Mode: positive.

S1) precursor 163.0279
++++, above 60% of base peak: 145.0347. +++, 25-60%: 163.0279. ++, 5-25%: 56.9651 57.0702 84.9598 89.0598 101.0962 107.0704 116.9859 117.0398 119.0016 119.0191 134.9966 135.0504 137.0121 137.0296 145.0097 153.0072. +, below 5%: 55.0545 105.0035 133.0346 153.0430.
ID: Neutral losses: C2H4 to 134.9966. By mass alone: 89.0598 C4H9O2+. Often a marker: 89.0598 (polyethylene glycol unit); isomers are possible. Observed at 5.9 min.

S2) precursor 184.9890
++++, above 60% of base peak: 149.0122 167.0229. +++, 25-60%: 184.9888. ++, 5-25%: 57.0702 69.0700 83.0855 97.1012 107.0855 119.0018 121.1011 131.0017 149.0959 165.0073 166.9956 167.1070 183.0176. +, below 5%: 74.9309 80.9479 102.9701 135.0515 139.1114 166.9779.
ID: Neutral losses: HCl to 149.0122. Observed at 6.0 min.

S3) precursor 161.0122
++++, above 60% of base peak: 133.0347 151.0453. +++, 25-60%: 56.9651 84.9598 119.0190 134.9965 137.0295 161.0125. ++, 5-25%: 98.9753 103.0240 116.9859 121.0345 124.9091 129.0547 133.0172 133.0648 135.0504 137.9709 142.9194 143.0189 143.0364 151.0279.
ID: Likely inorganic or metal-containing ion. A better scan would help confirm this. (p = 0.78). Observed at 5.9 min.

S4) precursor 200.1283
++++, above 60% of base peak: 200.1282 [precursor]. +++, 25-60%: 182.1176 [C10H16NO2+ (loss of H2O)]. ++, 5-25%: 182.0365. +, below 5%: 56.0014 120.9758 131.0163 168.0313 177.0605 181.9972.
ID: Likely formula C10H17NO3 ([M+H]+, ion C10H18NO3+). (p = 0.88). Observed at 6.0 min.

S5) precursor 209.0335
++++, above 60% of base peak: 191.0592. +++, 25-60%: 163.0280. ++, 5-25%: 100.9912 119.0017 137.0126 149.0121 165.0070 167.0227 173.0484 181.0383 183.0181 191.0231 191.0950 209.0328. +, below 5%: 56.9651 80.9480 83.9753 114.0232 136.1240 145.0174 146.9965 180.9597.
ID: Likely metal adduct ion. (p = 0.79). Observed at 6.0 min.

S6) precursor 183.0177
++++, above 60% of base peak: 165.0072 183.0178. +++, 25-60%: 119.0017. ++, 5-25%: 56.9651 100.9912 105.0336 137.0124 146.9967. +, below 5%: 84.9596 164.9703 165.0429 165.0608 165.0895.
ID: Neutral losses: H2O to 165.0072, 2 H2O to 146.9967, CH2O2 + H2O to 119.0017. Observed at 5.9 min.

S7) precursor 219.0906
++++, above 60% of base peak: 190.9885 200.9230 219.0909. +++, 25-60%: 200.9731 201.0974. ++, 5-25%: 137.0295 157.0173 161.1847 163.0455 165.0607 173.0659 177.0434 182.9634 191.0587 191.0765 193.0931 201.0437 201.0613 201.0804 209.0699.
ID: Neutral losses: H2O to 201.0804, C2H4 to 191.0587, C3H6 to 177.0434. Observed at 6.0 min.

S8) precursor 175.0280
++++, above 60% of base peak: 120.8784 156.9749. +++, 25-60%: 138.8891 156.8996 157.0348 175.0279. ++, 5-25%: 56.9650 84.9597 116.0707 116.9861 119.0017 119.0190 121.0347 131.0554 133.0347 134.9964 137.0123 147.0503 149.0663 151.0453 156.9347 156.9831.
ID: Unassigned. Observed at 6.0 min.

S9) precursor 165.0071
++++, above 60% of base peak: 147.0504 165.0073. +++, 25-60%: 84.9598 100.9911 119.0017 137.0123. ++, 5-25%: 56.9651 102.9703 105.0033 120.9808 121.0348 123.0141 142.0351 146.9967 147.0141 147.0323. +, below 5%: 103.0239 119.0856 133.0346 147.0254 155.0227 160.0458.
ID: Reads as calcium adduct ion (CaC3H9O5+). (p = 0.74). Observed at 5.9 min.

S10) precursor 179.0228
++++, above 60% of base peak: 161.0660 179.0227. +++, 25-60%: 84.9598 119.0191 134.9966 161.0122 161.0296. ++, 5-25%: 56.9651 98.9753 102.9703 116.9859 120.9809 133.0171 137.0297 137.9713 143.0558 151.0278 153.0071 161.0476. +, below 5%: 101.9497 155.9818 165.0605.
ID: Reads as calcium adduct ion (CaC4H11O5+). A better scan would help confirm this. (p = 0.90). Observed at 5.9 min.

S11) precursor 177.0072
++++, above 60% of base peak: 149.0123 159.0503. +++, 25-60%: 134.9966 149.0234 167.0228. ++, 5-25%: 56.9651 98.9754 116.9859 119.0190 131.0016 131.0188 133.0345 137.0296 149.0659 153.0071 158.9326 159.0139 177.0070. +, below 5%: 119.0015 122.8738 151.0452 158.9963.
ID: Reads as calcium adduct ion (CaC4H9O5+). (p = 0.89). Observed at 6.0 min.

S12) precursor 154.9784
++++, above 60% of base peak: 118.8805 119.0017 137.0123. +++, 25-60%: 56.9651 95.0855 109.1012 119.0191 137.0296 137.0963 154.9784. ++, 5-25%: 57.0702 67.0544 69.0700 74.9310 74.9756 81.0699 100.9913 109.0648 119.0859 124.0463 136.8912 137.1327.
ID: Neutral losses: HCl to 119.0017. Observed at 6.0 min.

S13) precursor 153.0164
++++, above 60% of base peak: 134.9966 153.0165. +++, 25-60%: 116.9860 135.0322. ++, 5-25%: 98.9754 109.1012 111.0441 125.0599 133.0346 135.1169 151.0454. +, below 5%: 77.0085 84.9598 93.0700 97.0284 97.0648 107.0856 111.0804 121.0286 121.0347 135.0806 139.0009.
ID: No confident match or formula. Observed at 5.9 min.

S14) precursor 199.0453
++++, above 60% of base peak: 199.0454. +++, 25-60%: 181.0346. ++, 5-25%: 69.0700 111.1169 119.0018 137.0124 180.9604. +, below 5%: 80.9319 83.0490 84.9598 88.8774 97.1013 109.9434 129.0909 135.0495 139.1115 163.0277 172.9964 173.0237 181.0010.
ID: Neutral losses: H2O to 181.0346. Observed at 5.9 min.

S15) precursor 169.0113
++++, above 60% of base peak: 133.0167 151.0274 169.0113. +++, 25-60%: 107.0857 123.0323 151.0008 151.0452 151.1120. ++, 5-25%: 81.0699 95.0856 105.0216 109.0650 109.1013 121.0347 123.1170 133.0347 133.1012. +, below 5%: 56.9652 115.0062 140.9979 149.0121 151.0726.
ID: Neutral losses: H2O to 151.0008, HCl to 133.0347. Observed at 5.9 min.

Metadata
Run type: blank
Method: laboratory 24
Dataset: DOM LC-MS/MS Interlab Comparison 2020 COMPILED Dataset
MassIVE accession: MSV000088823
